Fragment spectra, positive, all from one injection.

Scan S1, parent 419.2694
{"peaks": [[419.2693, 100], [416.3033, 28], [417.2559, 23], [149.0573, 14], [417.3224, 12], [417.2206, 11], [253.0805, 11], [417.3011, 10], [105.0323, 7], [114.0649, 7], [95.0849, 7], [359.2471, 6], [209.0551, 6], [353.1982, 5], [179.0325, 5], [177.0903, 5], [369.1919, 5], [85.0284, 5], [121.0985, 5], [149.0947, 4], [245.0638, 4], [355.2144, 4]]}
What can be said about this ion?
Neutral losses: C2H4O2 to 359.2471. Low-mass fragments fit 114.0649 C4H8N3O+. No confident formula. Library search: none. Eluted at 398 s.

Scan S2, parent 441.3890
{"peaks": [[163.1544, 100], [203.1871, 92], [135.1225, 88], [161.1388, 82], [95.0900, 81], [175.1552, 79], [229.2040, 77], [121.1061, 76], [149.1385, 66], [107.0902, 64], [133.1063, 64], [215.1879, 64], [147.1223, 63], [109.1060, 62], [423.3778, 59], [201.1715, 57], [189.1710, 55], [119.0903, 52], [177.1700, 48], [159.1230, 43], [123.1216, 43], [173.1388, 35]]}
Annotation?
Neutral losses: H2O to 423.3778. Low-mass fragments fit 163.1544 C6H19N4O+, 149.1385 C5H17N4O+. No confident formula. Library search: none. Eluted at 431 s.

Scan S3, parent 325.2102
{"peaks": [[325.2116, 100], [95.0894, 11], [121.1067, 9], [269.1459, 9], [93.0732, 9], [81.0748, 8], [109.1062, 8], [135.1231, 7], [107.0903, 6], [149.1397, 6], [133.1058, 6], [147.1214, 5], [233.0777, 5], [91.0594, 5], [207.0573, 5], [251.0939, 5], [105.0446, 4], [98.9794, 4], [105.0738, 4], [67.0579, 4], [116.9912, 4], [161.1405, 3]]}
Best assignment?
Neutral losses: C4H8 to 269.1459. Low-mass fragments fit 161.1405 C6H17N4O+, 149.1397 C5H17N4O+. No confident formula. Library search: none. Eluted at 442 s.

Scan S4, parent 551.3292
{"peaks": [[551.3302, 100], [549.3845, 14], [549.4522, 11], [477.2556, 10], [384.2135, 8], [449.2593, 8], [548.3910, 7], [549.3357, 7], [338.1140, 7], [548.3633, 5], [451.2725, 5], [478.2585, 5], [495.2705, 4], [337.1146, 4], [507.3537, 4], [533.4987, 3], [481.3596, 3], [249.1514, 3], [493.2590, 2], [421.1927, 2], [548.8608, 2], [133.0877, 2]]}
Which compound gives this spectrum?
Neutral losses: C4H8 to 495.2705. No confident formula. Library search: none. Eluted at 505 s.

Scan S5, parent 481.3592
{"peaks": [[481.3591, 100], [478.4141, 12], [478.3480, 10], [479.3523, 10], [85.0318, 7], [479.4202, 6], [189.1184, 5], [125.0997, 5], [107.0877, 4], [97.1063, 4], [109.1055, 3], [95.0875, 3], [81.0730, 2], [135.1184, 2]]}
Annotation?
Low-mass fragments fit 135.1184 C10H15+, 95.0875 C7H11+. No confident formula. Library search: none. Eluted at 514 s.

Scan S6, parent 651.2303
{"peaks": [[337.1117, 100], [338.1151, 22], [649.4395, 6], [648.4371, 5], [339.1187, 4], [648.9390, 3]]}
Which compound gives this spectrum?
Candidate ion formulas, none certain: C31H39O15+, score 0.22. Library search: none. Eluted at 518 s.

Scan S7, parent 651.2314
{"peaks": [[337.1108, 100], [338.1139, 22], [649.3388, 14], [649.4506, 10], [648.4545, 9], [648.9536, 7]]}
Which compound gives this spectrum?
Candidate ion formulas, none certain: C31H39O15+, score 0.16. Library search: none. Eluted at 550 s.

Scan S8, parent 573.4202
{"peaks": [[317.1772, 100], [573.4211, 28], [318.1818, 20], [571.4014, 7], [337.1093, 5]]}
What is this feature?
Likely formula C33H58O6 ([M+Na]+, ion C33H58NaO6+). Much of the strong signal is not assigned to this ion. Eluted at 576 s.

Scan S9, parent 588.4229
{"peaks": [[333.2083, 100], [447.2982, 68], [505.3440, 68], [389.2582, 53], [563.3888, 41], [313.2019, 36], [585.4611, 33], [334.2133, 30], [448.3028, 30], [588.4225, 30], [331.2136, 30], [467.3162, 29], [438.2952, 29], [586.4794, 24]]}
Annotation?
Candidate ion formulas, none certain: C35H58NO6+, score 0.11. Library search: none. Eluted at 615 s.

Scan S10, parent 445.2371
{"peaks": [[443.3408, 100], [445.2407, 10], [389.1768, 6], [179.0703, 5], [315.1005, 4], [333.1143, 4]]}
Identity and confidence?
Ion formula probably C20H39NaO7P+. The call may need more than this one scan. Much of the strong signal is not assigned to this ion. Eluted at 621 s.

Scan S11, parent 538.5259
{"peaks": [[264.2715, 100, "C18H34N+"], [265.2755, 25], [536.6158, 15], [282.2828, 14, "C18H36NO+"], [252.2712, 10, "C17H34N+"], [520.5161, 4], [129.9901, 3], [226.9544, 3], [536.4598, 3], [256.2657, 3], [265.9634, 3]]}
Best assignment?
Likely the lipid Cer 34:1;O2 (C34H67NO3, [M+H]+). This scan alone may not settle the call. Eluted at 653 s.

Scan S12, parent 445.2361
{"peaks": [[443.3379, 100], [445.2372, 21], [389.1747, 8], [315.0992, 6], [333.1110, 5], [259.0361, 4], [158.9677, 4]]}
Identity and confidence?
Ion formula probably C20H39NaO7P+. Much of the strong signal is not assigned to this ion. Eluted at 670 s.

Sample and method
Sample origin: Homo sapiens
Acquired on: impact
Study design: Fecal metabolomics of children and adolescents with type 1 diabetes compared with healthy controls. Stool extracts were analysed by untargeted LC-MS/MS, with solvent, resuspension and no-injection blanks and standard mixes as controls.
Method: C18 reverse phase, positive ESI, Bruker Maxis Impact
Extract: methanol-water (1:1)
Material: feces
Clinical group: healthy
Study: SEED Grants - - Fecal
Repository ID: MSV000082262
